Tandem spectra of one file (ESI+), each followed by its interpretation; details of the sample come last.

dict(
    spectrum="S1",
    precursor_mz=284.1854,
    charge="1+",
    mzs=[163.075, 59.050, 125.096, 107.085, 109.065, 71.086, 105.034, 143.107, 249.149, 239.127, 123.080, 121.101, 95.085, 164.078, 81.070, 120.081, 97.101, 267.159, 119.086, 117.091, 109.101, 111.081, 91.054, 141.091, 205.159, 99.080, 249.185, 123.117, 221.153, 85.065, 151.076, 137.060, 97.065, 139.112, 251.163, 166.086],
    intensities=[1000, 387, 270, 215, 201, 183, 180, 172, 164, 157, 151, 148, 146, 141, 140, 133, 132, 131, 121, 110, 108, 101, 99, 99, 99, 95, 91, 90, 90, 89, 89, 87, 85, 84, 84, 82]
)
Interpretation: Ion formula probably C15H26NO4+. tR 231 s.
Peak formulas, by exact mass: m/z 267.159 C15H23O4+ (NH3 lost) | m/z 249.149 C15H21O3+ (H2O + NH3 lost) | m/z 239.127 C13H19O4+ (C2H7N lost) | m/z 221.153 C14H21O2+ (CH5NO2 lost) | m/z 205.159 C14H21O+ (CH5NO3 lost) | m/z 166.086 C9H12NO2+ | m/z 151.076 C9H11O2+ | m/z 143.107 C8H15O2+ | m/z 141.091 C8H13O2+ | m/z 139.112 C9H15O+ | m/z 137.060 C8H9O2+ | m/z 125.096 C8H13O+ | m/z 123.117 C9H15+ | m/z 123.080 C8H11O+ | m/z 121.101 C9H13+ | m/z 120.081 C8H10N+ | m/z 119.086 C9H11+ | m/z 117.091 C6H13O2+ | m/z 111.081 C7H11O+ | m/z 109.101 C8H13+ | m/z 109.065 C7H9O+ | m/z 107.085 C8H11+ | m/z 105.034 C7H5O+ | m/z 99.080 C6H11O+ | m/z 97.101 C7H13+ | m/z 97.065 C6H9O+ | m/z 95.085 C7H11+ | m/z 91.054 C7H7+ | m/z 85.065 C5H9O+ | m/z 81.070 C6H9+ | m/z 71.086 C5H11+ | m/z 59.050 C3H7O+

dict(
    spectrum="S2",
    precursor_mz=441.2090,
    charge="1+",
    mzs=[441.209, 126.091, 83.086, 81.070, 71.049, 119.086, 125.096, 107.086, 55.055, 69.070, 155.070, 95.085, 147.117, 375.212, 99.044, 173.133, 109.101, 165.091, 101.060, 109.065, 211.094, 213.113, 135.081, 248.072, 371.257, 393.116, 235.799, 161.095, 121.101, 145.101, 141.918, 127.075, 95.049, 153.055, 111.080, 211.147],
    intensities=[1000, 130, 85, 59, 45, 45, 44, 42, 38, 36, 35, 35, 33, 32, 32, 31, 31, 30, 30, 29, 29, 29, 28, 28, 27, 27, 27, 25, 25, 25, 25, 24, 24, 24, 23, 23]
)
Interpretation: Ion formula probably C20H34NaO9+. This ion alone may not settle the call. tR 232 s.
Peak formulas, by exact mass: m/z 441.209 C20H34NaO9+ precursor | m/z 213.113 C11H17O4+ | m/z 211.094 C9H16NaO4+ | m/z 173.133 C13H17+ | m/z 165.091 C10H13O2+ | m/z 161.095 C11H13O+ | m/z 155.070 C8H11O3+ | m/z 153.055 C8H9O3+ | m/z 147.117 C11H15+ | m/z 145.101 C11H13+ | m/z 135.081 C9H11O+ | m/z 127.075 C7H11O2+ | m/z 125.096 C8H13O+ | m/z 121.101 C9H13+ | m/z 119.086 C9H11+ | m/z 111.080 C7H11O+ | m/z 109.101 C8H13+ | m/z 109.065 C7H9O+ | m/z 107.086 C8H11+ | m/z 101.060 C5H9O2+ | m/z 99.044 C5H7O2+ | m/z 95.085 C7H11+ | m/z 95.049 C6H7O+ | m/z 83.086 C6H11+ | m/z 81.070 C6H9+ | m/z 71.049 C4H7O+ | m/z 69.070 C5H9+ | m/z 55.055 C4H7+

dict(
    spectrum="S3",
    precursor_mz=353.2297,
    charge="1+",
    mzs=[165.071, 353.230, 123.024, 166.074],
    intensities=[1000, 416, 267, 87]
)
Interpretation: Ion formula probably C18H34NaO5+. This scan alone may not settle the call. tR 233 s.

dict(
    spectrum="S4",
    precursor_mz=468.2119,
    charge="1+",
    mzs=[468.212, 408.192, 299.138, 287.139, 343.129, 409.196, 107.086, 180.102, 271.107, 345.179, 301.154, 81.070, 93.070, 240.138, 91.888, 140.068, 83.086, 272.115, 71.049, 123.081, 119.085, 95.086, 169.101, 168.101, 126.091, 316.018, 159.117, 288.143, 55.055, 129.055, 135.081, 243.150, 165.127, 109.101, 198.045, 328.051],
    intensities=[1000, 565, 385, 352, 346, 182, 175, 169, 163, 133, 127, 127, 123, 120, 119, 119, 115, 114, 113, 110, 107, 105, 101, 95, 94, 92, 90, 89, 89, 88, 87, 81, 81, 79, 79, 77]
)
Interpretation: Ion C25H30N3O6+, likely [M+H]+ of C25H29N3O6; structure open. Likely class: Tetrapyrroles and derivatives. This scan alone may not settle the call. tR 233 s.
Peak formulas, by exact mass: m/z 468.212 C25H30N3O6+ precursor | m/z 408.192 C23H26N3O4+ (C2H4O2 lost) | m/z 343.129 C18H19N2O5+ | m/z 301.154 C17H21N2O3+ | m/z 299.138 C17H19N2O3+ | m/z 287.139 C16H19N2O3+ | m/z 272.115 C15H16N2O3+• | m/z 271.107 C15H15N2O3+ | m/z 243.150 C15H19N2O+ | m/z 240.138 C16H18NO+ | m/z 180.102 C10H14NO2+ | m/z 169.101 C13H13+ | m/z 168.101 C9H14NO2+ | m/z 165.127 C11H17O+ | m/z 159.117 C12H15+ | m/z 135.081 C9H11O+ | m/z 129.055 C6H9O3+ | m/z 126.091 C7H12NO+ | m/z 123.081 C8H11O+ | m/z 119.085 C9H11+ | m/z 109.101 C8H13+ | m/z 107.086 C8H11+ | m/z 95.086 C7H11+ | m/z 93.070 C7H9+ | m/z 83.086 C6H11+ | m/z 81.070 C6H9+ | m/z 71.049 C4H7O+ | m/z 55.055 C4H7+

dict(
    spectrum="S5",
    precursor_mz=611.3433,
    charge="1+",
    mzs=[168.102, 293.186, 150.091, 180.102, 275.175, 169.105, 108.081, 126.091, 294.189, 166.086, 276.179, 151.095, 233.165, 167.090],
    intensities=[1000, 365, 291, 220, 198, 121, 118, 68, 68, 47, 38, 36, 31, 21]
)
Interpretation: Ion formula probably C33H47N4O7+. Likely class: Tetrapyrroles and derivatives. tR 234 s.
Peak formulas, by exact mass: m/z 293.186 C16H25N2O3+ | m/z 275.175 C16H23N2O2+ | m/z 180.102 C10H14NO2+ | m/z 168.102 C9H14NO2+ | m/z 166.086 C9H12NO2+ | m/z 150.091 C9H12NO+ | m/z 126.091 C7H12NO+ | m/z 108.081 C7H10N+

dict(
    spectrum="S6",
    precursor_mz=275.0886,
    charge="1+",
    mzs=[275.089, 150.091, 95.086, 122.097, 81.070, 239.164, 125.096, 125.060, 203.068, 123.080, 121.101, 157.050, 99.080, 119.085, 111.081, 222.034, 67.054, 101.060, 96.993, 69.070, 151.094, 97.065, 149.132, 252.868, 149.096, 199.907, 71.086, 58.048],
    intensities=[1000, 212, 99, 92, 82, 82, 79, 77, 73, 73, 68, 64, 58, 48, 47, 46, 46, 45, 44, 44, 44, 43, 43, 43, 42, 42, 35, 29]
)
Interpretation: Ion C13H16NaO5+, likely [M+Na]+ of C13H16O5; structure open. Likely class: Benzene and substituted derivatives. This ion alone may not settle the call. tR 236 s.
Peak formulas, by exact mass: m/z 275.089 C13H16NaO5+ precursor | m/z 203.068 C10H12NaO3+ (C3H4O2 lost) | m/z 157.050 C7H9O4+ | m/z 149.096 C10H13O+ | m/z 125.096 C8H13O+ | m/z 125.060 C7H9O2+ | m/z 123.080 C8H11O+ | m/z 121.101 C9H13+ | m/z 119.085 C9H11+ | m/z 111.081 C7H11O+ | m/z 101.060 C5H9O2+ | m/z 99.080 C6H11O+ | m/z 97.065 C6H9O+ | m/z 95.086 C7H11+ | m/z 81.070 C6H9+ | m/z 71.086 C5H11+ | m/z 69.070 C5H9+ | m/z 67.054 C5H7+

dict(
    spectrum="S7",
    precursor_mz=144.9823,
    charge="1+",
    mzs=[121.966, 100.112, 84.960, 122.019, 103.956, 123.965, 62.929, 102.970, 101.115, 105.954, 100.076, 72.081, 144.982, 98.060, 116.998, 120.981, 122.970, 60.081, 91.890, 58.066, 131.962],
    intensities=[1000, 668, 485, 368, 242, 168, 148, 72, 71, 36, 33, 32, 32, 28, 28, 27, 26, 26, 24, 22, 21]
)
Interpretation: Reads as inorganic or metal-containing ion. tR 238 s.

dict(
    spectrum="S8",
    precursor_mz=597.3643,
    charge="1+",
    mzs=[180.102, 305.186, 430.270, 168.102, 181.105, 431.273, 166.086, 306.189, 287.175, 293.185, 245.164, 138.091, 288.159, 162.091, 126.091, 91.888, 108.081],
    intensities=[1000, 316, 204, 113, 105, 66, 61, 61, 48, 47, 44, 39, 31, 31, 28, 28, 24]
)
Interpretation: [M+H]+ of C33H48N4O6; best candidate, uncertain: Stercobilinogen, CCC1C(=O)NC(Cc2[nH]c(Cc3[nH]c(CC4NC(=O)C(C)C4CC)c(C)c3CCC(=O)O)c(CCC(=O)O)c2C)C1C. Likely class: Tetrapyrroles and derivatives. tR 239 s.
Candidates for C33H48N4O6 [M+H]+, with the chance of each: 60% Stercobilinogen, CCC1C(=O)NC(Cc2[nH]c(Cc3[nH]c(CC4NC(=O)C(C)C4CC)c(C)c3CCC(=O)O)c(CCC(=O)O)c2C)C1C | 40% other
Peak formulas, by exact mass: m/z 430.270 C24H36N3O4+ | m/z 305.186 C17H25N2O3+ | m/z 293.185 C16H25N2O3+ | m/z 287.175 C17H23N2O2+ | m/z 245.164 C15H21N2O+ | m/z 180.102 C10H14NO2+ | m/z 168.102 C9H14NO2+ | m/z 166.086 C9H12NO2+

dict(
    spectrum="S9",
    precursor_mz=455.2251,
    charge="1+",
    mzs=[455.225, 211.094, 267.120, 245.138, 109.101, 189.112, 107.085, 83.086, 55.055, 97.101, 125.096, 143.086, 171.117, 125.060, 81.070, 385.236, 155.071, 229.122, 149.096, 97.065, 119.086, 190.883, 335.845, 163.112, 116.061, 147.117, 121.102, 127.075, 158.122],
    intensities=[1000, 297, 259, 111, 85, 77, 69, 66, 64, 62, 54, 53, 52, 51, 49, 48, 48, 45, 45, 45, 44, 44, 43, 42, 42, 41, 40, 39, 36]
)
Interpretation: Ion formula probably C21H36NaO9+. tR 240 s.
Peak formulas, by exact mass: m/z 455.225 C21H36NaO9+ precursor | m/z 267.120 C12H20NaO5+ | m/z 245.138 C12H21O5+ | m/z 229.122 C15H17O2+ | m/z 211.094 C9H16NaO4+ | m/z 189.112 C9H17O4+ | m/z 171.117 C13H15+ | m/z 163.112 C11H15O+ | m/z 155.071 C8H11O3+ | m/z 149.096 C10H13O+ | m/z 147.117 C11H15+ | m/z 143.086 C11H11+ | m/z 127.075 C7H11O2+ | m/z 125.096 C8H13O+ | m/z 125.060 C7H9O2+ | m/z 121.102 C9H13+ | m/z 119.086 C9H11+ | m/z 116.061 C9H8+• | m/z 109.101 C8H13+ | m/z 107.085 C8H11+ | m/z 97.101 C7H13+ | m/z 97.065 C6H9O+ | m/z 83.086 C6H11+ | m/z 81.070 C6H9+ | m/z 55.055 C4H7+

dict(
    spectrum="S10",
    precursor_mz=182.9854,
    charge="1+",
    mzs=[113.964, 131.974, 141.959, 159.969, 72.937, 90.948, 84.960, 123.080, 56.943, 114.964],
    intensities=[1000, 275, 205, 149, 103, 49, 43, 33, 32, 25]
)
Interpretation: Reads as inorganic or metal-containing ion. tR 241 s.

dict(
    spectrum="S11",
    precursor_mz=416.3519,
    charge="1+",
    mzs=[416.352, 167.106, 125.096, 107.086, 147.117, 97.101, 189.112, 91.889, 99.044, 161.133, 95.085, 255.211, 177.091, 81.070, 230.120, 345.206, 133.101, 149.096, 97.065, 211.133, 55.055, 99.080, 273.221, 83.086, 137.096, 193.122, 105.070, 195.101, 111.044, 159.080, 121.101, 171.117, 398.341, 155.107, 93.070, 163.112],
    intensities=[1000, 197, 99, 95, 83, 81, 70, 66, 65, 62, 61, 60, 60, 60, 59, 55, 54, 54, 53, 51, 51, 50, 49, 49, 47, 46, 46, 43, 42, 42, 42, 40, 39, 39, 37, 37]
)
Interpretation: [M+H]+ of C27H45NO2, probably Tomatidine, CC1CCC2(NC1)OC1CC3C4CCC5CC(O)CCC5(C)C4CCC3(C)C1C2C. tR 242 s.
Candidates for C27H45NO2 [M+H]+, with the chance of each: 78% Tomatidine, CC1CCC2(NC1)OC1CC3C4CCC5CC(O)CCC5(C)C4CCC3(C)C1C2C | 7% CC1=C(CCC(C)CN)OC2CC3C4CCC5CC(O)CCC5(C)C4CCC3(C)C12 | 5% Jurubidine, CC1CCC2(OC1)OC1CC3C4CCC5CC(N)CCC5(C)C4CCC3(C)C1C2C | 10% other
Peak formulas, by exact mass: m/z 416.352 C27H46NO2+ precursor | m/z 398.341 C27H44NO+ (H2O lost) | m/z 273.221 C19H29O+ | m/z 255.211 C19H27+ | m/z 193.122 C12H17O2+ | m/z 177.091 C11H13O2+ | m/z 171.117 C13H15+ | m/z 167.106 C10H15O2+ | m/z 163.112 C11H15O+ | m/z 161.133 C12H17+ | m/z 159.080 C11H11O+ | m/z 155.107 C9H15O2+ | m/z 149.096 C10H13O+ | m/z 147.117 C11H15+ | m/z 137.096 C9H13O+ | m/z 133.101 C10H13+ | m/z 125.096 C8H13O+ | m/z 121.101 C9H13+ | m/z 111.044 C6H7O2+ | m/z 107.086 C8H11+ | m/z 105.070 C8H9+ | m/z 99.080 C6H11O+ | m/z 99.044 C5H7O2+ | m/z 97.101 C7H13+ | m/z 97.065 C6H9O+ | m/z 95.085 C7H11+ | m/z 93.070 C7H9+ | m/z 83.086 C6H11+ | m/z 81.070 C6H9+ | m/z 55.055 C4H7+

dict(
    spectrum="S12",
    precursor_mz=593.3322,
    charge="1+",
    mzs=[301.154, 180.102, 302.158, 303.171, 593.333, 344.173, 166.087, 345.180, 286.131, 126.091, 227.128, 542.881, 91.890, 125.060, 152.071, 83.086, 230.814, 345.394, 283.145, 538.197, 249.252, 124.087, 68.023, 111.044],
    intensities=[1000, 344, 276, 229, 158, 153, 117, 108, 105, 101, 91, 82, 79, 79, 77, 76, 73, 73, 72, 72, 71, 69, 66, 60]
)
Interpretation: Ion C33H45N4O6+, likely [M+H]+ of C33H44N4O6; structure open. Likely class: Tetrapyrroles and derivatives. tR 242 s.
Candidates for C33H44N4O6 [M+H]+, with the chance of each: 36% Urobilinogen, CCC1=C(C)C(Cc2[nH]c(Cc3[nH]c(CC4NC(=O)C(C)=C4CC)c(C)c3CCC(=O)O)c(CCC(=O)O)c2C)NC1=O | 64% other
Peak formulas, by exact mass: m/z 593.333 C33H45N4O6+ precursor | m/z 344.173 C19H24N2O4+• | m/z 303.171 C17H23N2O3+ | m/z 301.154 C17H21N2O3+ | m/z 286.131 C16H18N2O3+• | m/z 283.145 C17H19N2O2+ | m/z 227.128 C12H19O4+ | m/z 180.102 C10H14NO2+ | m/z 166.087 C9H12NO2+ | m/z 152.071 C8H10NO2+ | m/z 126.091 C7H12NO+ | m/z 125.060 C7H9O2+ | m/z 124.087 C6H10N3+ | m/z 111.044 C6H7O2+ | m/z 83.086 C6H11+

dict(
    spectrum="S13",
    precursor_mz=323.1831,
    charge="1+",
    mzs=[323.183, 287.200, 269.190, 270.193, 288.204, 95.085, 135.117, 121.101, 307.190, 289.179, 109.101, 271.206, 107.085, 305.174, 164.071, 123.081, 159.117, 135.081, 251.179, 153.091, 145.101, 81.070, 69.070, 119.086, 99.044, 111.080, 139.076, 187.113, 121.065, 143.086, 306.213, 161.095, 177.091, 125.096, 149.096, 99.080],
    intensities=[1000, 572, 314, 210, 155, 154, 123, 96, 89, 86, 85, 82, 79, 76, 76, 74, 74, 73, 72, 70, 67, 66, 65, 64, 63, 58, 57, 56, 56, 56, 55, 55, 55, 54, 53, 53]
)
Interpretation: Ion formula probably C16H28NaO5+. This ion alone may not settle the call. tR 242 s.

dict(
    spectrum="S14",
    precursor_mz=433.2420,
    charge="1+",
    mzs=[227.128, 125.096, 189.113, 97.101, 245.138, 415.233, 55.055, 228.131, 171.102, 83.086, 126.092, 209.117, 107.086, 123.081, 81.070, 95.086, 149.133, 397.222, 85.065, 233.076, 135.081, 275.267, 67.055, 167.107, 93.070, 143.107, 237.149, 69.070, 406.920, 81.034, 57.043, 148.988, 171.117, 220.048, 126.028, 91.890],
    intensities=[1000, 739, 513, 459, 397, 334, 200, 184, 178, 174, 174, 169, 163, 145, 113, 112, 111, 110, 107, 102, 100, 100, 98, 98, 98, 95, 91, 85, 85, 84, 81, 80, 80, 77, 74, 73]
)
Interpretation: Ion formula probably C21H37O9+. tR 243 s.
Peak formulas, by exact mass: m/z 415.233 C21H35O8+ (H2O lost) | m/z 397.222 C21H33O7+ (2 H2O lost) | m/z 245.138 C12H21O5+ | m/z 237.149 C14H21O3+ | m/z 227.128 C12H19O4+ | m/z 209.117 C12H17O3+ | m/z 189.113 C9H17O4+ | m/z 171.117 C13H15+ | m/z 171.102 C9H15O3+ | m/z 167.107 C10H15O2+ | m/z 149.133 C11H17+ | m/z 143.107 C8H15O2+ | m/z 135.081 C9H11O+ | m/z 125.096 C8H13O+ | m/z 123.081 C8H11O+ | m/z 107.086 C8H11+ | m/z 97.101 C7H13+ | m/z 95.086 C7H11+ | m/z 93.070 C7H9+ | m/z 85.065 C5H9O+ | m/z 83.086 C6H11+ | m/z 81.070 C6H9+ | m/z 81.034 C5H5O+ | m/z 69.070 C5H9+ | m/z 67.055 C5H7+ | m/z 55.055 C4H7+

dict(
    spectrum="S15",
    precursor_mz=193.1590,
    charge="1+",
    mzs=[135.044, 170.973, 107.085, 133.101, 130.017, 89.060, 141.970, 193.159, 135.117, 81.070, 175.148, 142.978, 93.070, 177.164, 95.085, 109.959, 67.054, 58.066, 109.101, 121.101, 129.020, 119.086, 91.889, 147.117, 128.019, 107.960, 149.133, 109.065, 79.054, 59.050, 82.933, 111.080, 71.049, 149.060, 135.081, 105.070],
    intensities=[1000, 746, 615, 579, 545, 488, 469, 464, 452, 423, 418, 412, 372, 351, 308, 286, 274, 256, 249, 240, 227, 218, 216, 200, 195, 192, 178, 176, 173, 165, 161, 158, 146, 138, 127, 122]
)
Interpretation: The ion is C13H21O+. May be an in-source fragment. tR 244 s.
Peak formulas, by exact mass: m/z 193.159 C13H21O+ precursor | m/z 175.148 C13H19+ (H2O lost) | m/z 149.133 C11H17+ (C2H4O lost) | m/z 147.117 C11H15+ (C2H6O lost) | m/z 135.117 C10H15+ (C3H6O lost) | m/z 135.081 C9H11O+ (C4H10 lost) | m/z 133.101 C10H13+ (C3H8O lost) | m/z 121.101 C9H13+ (C4H8O lost) | m/z 119.086 C9H11+ (C4H10O lost) | m/z 111.080 C7H11O+ (C6H10 lost) | m/z 109.101 C8H13+ (C5H8O lost) | m/z 109.065 C7H9O+ (C6H12 lost) | m/z 107.085 C8H11+ (C5H10O lost) | m/z 105.070 C8H9+ (C5H12O lost) | m/z 95.085 C7H11+ (C6H10O lost) | m/z 93.070 C7H9+ | m/z 81.070 C6H9+ | m/z 79.054 C6H7+ | m/z 71.049 C4H7O+ | m/z 67.054 C5H7+ | m/z 59.050 C3H7O+

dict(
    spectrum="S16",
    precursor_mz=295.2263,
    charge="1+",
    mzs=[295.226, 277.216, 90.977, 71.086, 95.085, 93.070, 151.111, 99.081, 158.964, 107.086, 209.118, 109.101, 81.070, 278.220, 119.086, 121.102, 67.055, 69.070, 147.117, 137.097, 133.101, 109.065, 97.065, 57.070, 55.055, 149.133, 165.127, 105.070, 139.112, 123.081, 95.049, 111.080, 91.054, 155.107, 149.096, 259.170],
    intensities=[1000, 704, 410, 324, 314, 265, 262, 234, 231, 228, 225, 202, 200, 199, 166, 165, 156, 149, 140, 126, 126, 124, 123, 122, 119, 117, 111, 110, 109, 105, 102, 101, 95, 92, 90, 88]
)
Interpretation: Ion C18H31O3+, likely [M+H]+ of C18H30O3; structure open. tR 245 s.
Peak formulas, by exact mass: m/z 295.226 C18H31O3+ precursor | m/z 277.216 C18H29O2+ (H2O lost) | m/z 209.118 C12H17O3+ (C6H14 lost) | m/z 165.127 C11H17O+ | m/z 155.107 C9H15O2+ | m/z 151.111 C10H15O+ | m/z 149.133 C11H17+ | m/z 149.096 C10H13O+ | m/z 147.117 C11H15+ | m/z 139.112 C9H15O+ | m/z 137.097 C9H13O+ | m/z 133.101 C10H13+ | m/z 123.081 C8H11O+ | m/z 121.102 C9H13+ | m/z 119.086 C9H11+ | m/z 111.080 C7H11O+ | m/z 109.101 C8H13+ | m/z 109.065 C7H9O+ | m/z 107.086 C8H11+ | m/z 105.070 C8H9+ | m/z 99.081 C6H11O+ | m/z 97.065 C6H9O+ | m/z 95.085 C7H11+ | m/z 95.049 C6H7O+ | m/z 93.070 C7H9+ | m/z 91.054 C7H7+ | m/z 81.070 C6H9+ | m/z 71.086 C5H11+ | m/z 69.070 C5H9+ | m/z 67.055 C5H7+ | m/z 57.070 C4H9+ | m/z 55.055 C4H7+

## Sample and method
Source: Homo sapiens
Mass spectrometer: Q Exactive
Preparation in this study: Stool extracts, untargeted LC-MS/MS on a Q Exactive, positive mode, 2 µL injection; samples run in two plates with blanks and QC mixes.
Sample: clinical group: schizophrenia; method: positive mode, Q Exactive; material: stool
Title: Schizophrenia and aging study
Tags: Metabolomics, Stool, LC/MS
